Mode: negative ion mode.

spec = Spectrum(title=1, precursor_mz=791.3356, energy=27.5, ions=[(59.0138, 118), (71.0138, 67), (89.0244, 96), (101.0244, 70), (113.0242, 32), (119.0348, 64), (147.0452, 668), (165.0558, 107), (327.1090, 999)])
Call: Small ions: 101.0244 C4H5O3-, 89.0244 C3H5O3-, 71.0138 C3H3O2-, 59.0138 C2H3O2-.

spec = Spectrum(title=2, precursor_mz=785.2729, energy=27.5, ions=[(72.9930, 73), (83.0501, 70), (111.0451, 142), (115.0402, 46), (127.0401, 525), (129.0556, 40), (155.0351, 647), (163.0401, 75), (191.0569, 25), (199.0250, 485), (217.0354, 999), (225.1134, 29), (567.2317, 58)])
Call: Small ions: 127.0401 C6H7O3-, 111.0451 C6H7O2-, 83.0501 C5H7O-, 72.9930 C2HO3-.

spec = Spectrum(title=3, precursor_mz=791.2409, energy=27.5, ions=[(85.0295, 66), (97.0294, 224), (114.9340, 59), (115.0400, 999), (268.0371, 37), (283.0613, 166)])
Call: Small ions: 115.0400 C5H7O3-, 97.0294 C5H5O2-, 85.0295 C4H5O2-.

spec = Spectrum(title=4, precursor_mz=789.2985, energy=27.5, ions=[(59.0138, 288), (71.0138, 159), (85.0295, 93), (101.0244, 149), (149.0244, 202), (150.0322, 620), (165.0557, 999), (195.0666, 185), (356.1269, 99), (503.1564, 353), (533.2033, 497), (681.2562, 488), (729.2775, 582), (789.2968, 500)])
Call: Precursor loses C2H4O2 to 729.2775. Small ions: 101.0244 C4H5O3-, 85.0295 C4H5O2-, 71.0138 C3H3O2-, 59.0138 C2H3O2-.

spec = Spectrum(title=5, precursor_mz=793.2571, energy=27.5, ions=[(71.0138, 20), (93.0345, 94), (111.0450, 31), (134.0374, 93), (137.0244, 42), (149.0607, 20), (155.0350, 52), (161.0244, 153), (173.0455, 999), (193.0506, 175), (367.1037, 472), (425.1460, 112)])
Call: Best ion formula, uncertain: C37H45O19-.
Fragment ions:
- 93.0345 C6H5O-
- 137.0244 C7H5O3-
- 155.0350 C7H7O4-
- 161.0244 C9H5O3-
- 173.0455 C7H9O5-
- 193.0506 C10H9O4-
- 367.1037 C17H19O9-
- 425.1460 C20H25O10-

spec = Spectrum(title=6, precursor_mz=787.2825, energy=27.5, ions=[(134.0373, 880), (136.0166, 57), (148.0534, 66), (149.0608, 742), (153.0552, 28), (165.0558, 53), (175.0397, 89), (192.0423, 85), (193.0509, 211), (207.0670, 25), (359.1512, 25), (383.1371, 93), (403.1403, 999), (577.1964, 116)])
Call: Best ion formula, uncertain: C39H47O17-.
Fragment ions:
- 134.0373 C8H6O2-•
- 149.0608 C9H9O2-
- 165.0558 C9H9O3-
- 175.0397 C10H7O3-
- 193.0509 C10H9O4-
- 403.1403 C21H23O8-

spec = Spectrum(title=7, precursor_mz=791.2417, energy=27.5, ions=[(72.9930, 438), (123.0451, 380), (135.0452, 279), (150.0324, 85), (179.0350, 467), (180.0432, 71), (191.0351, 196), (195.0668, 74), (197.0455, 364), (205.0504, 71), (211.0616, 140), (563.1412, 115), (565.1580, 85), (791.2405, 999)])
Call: Best ion formula, uncertain: C37H43O19-.
Fragment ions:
- 72.9930 C2HO3-
- 123.0451 C7H7O2-
- 135.0452 C8H7O2-
- 150.0324 C8H6O3-•
- 179.0350 C9H7O4-
- 180.0432 C9H8O4-•
- 191.0351 C10H7O4-
- 195.0668 C10H11O4-
- 197.0455 C9H9O5-
- 205.0504 C11H9O4-
- 211.0616 C10H11O5-
- 563.1412 C26H27O14-
- 565.1580 C26H29O14-
- 791.2405 precursor

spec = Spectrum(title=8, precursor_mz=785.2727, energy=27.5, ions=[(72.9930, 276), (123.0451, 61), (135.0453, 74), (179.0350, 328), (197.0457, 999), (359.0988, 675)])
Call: Small ions: 123.0451 C7H7O2-, 72.9930 C2HO3-.

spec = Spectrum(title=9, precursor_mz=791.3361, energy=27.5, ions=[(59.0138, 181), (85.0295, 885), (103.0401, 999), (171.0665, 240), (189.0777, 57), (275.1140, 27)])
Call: Small ions: 171.0665 C8H11O4-, 103.0401 C4H7O3-, 85.0295 C4H5O2-, 59.0138 C2H3O2-.

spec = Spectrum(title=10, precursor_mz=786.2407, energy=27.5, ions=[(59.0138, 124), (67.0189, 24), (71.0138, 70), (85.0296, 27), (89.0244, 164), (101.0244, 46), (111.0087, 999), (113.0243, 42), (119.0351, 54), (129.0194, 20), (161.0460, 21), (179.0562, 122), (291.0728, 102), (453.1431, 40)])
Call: Small ions: 119.0351 C4H7O4-, 111.0087 C5H3O3-, 89.0244 C3H5O3-, 71.0138 C3H3O2-, 59.0138 C2H3O2-. Commonly read as 89.0244 (lactate), though other structures fit.

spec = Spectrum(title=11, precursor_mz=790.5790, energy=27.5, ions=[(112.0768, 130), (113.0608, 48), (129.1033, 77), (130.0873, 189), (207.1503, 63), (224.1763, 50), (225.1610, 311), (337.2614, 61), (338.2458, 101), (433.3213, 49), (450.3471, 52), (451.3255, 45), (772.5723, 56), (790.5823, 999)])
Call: Small ions: 130.0873 C6H12NO2-, 129.1033 C6H13N2O-, 113.0608 C6H9O2-, 112.0768 C6H10NO-.

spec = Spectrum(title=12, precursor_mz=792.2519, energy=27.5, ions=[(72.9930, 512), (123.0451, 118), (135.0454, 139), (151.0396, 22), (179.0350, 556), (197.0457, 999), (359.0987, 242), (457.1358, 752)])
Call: Small ions: 123.0451 C7H7O2-, 72.9930 C2HO3-.

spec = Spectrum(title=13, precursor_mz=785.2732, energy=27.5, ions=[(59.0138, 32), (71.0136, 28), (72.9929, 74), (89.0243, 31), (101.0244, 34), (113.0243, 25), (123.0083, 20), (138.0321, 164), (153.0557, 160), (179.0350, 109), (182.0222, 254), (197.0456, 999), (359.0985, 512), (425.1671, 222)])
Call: Small ions: 153.0557 C8H9O3-, 72.9929 C2HO3-.

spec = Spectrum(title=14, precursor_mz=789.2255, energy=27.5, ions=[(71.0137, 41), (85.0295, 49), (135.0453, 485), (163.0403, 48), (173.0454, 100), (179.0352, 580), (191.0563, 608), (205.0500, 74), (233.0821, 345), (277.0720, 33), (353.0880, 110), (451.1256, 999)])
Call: Best ion formula, uncertain: C37H41O19-.
Fragment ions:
- 71.0137 C3H3O2-
- 85.0295 C4H5O2-
- 135.0453 C8H7O2-
- 163.0403 C9H7O3-
- 173.0454 C7H9O5-
- 179.0352 C9H7O4-
- 191.0563 C7H11O6-
- 205.0500 C11H9O4-
- 233.0821 C13H13O4-
- 353.0880 C16H17O9-
- 451.1256 C21H23O11-

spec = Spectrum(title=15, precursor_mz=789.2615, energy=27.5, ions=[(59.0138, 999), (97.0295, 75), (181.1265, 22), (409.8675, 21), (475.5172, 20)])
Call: Small ions: 97.0295 C5H5O2-, 59.0138 C2H3O2-.

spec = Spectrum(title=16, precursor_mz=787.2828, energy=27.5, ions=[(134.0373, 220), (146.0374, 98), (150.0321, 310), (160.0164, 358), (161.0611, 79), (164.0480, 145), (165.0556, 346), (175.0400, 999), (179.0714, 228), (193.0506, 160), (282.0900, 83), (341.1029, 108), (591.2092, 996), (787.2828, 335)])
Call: C39H47O17-; most likely C39H48O17 as [M-H]-. No structure assigned.
Fragment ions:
- 134.0373 C8H6O2-•
- 150.0321 C8H6O3-•
- 161.0611 C10H9O2-
- 164.0480 C9H8O3-•
- 165.0556 C9H9O3-
- 175.0400 C10H7O3-
- 179.0714 C10H11O3-
- 193.0506 C10H9O4-
- 341.1029 C19H17O6-
- 591.2092 C29H35O13- (loss of C10H12O4)
- 787.2828 precursor

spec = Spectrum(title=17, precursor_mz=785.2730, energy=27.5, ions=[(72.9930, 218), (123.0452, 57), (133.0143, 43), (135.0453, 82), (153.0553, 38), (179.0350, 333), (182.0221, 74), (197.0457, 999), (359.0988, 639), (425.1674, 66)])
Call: Small ions: 123.0452 C7H7O2-, 72.9930 C2HO3-.

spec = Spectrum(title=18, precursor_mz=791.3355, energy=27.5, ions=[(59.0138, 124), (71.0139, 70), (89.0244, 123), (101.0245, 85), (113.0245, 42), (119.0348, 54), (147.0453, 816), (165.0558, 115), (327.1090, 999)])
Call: Small ions: 101.0245 C4H5O3-, 89.0244 C3H5O3-, 71.0139 C3H3O2-, 59.0138 C2H3O2-.

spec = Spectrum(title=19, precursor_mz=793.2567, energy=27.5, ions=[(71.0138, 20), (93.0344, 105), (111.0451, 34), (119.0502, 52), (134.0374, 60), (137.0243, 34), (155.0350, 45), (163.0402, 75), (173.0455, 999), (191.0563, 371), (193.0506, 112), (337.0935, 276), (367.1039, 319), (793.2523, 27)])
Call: Best ion formula, uncertain: C37H45O19-.
Fragment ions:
- 93.0344 C6H5O-
- 119.0502 C8H7O-
- 155.0350 C7H7O4-
- 163.0402 C9H7O3-
- 173.0455 C7H9O5-
- 191.0563 C7H11O6-
- 193.0506 C10H9O4-
- 337.0935 C16H17O8-
- 367.1039 C17H19O9-
- 793.2523 precursor

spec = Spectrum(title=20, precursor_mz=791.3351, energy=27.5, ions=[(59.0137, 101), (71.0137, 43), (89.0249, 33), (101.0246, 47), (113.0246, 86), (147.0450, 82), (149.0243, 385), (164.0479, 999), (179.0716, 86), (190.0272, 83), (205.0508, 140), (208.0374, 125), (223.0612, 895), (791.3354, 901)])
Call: Best ion formula, uncertain: C36H55O19-.
Fragment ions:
- 59.0137 C2H3O2-
- 71.0137 C3H3O2-
- 101.0246 C4H5O3-
- 113.0246 C5H5O3-
- 147.0450 C9H7O2-
- 149.0243 C8H5O3-
- 164.0479 C9H8O3-•
- 179.0716 C10H11O3-
- 205.0508 C11H9O4-
- 208.0374 C10H8O5-•
- 223.0612 C11H11O5-
- 791.3354 precursor

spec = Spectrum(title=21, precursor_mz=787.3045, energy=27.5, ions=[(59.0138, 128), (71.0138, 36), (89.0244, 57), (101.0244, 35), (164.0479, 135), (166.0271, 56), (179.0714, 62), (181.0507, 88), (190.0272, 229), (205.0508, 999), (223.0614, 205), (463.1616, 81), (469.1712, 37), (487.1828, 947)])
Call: Small ions: 89.0244 C3H5O3-, 59.0138 C2H3O2-.

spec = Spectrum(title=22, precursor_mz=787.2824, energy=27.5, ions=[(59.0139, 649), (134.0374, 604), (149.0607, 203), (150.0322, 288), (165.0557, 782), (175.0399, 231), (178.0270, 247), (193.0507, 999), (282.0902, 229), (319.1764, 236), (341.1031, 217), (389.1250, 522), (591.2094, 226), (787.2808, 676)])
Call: C39H47O17-; most likely C39H48O17 as [M-H]-. No structure assigned.
Fragment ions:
- 59.0139 C2H3O2-
- 134.0374 C8H6O2-•
- 149.0607 C9H9O2-
- 150.0322 C8H6O3-•
- 165.0557 C9H9O3-
- 175.0399 C10H7O3-
- 178.0270 C9H6O4-•
- 193.0507 C10H9O4-
- 282.0902 C17H14O4-•
- 319.1764 C15H27O7-
- 341.1031 C19H17O6-
- 389.1250 C20H21O8-
- 591.2094 C29H35O13- (loss of C10H12O4)
- 787.2808 precursor

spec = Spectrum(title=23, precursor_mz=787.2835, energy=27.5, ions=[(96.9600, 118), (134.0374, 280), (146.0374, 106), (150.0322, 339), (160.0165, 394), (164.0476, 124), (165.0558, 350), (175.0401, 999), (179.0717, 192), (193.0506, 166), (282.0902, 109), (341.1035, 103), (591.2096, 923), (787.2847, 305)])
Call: C39H47O17-; most likely C39H48O17 as [M-H]-. No structure assigned.
Fragment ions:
- 134.0374 C8H6O2-•
- 146.0374 C9H6O2-•
- 150.0322 C8H6O3-•
- 164.0476 C9H8O3-•
- 165.0558 C9H9O3-
- 175.0401 C10H7O3-
- 179.0717 C10H11O3-
- 193.0506 C10H9O4-
- 282.0902 C17H14O4-•
- 341.1035 C19H17O6-
- 591.2096 C29H35O13- (loss of C10H12O4)
- 787.2847 precursor

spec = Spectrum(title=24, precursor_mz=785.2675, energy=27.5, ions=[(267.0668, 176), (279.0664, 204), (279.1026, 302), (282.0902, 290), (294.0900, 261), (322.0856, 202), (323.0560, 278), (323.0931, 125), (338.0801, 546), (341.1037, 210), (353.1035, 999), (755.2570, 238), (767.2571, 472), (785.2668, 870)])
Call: C39H45O17-; most likely C39H46O17 as [M-H]-. No structure assigned. Likely class: 2-arylbenzofuran flavonoids.
Fragment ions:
- 267.0668 C16H11O4-
- 279.0664 C17H11O4-
- 279.1026 C18H15O3-
- 282.0902 C17H14O4-•
- 294.0900 C18H14O4-•
- 322.0856 C19H14O5-•
- 323.0560 C18H11O6-
- 323.0931 C19H15O5-
- 338.0801 C19H14O6-•
- 341.1037 C19H17O6-
- 353.1035 C20H17O6-
- 755.2570 C38H43O16- (loss of CH2O)
- 767.2571 C39H43O16- (loss of H2O)
- 785.2668 precursor
Chance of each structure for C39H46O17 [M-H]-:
- COc1cc(C2Oc3c(OC)cc(C=CC(=O)OCC4(O)COC(OC5C(OCCc6ccc(O)cc6)OC(CO)C(O)C5O)C4O)cc3C2CO)ccc1O, p=38%
- not listed, p=62%

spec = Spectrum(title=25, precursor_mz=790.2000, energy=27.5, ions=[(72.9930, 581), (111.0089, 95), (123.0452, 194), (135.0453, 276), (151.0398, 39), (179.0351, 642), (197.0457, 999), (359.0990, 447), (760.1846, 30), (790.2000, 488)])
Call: Small ions: 123.0452 C7H7O2-, 111.0089 C5H3O3-, 72.9930 C2HO3-.

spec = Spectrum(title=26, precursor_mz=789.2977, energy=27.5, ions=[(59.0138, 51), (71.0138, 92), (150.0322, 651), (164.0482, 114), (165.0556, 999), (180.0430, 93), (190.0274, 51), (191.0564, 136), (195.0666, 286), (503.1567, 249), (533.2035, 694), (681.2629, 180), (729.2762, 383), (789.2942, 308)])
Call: Precursor loses C2H4O2 to 729.2762. Small ions: 71.0138 C3H3O2-, 59.0138 C2H3O2-.

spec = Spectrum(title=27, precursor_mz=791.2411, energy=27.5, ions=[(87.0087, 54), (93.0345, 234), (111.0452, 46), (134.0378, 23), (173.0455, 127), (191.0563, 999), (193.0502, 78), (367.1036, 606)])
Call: Small ions: 93.0345 C6H5O-, 87.0087 C3H3O3-. Commonly read as 93.0345 (phenolate), though other structures fit.

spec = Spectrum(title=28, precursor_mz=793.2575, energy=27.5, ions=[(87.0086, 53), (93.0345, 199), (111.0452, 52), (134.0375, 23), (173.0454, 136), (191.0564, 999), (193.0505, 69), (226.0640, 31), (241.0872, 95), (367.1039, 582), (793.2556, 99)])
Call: Small ions: 111.0452 C6H7O2-, 93.0345 C6H5O-, 87.0086 C3H3O3-. Commonly read as 93.0345 (phenolate), though other structures fit.

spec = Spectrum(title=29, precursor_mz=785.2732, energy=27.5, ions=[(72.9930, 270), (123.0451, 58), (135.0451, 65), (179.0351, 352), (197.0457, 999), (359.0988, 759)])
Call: Small ions: 123.0451 C7H7O2-, 72.9930 C2HO3-.

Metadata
Species named by the depositors: Coptis chinensis
Instrument: Q Exactive
Project: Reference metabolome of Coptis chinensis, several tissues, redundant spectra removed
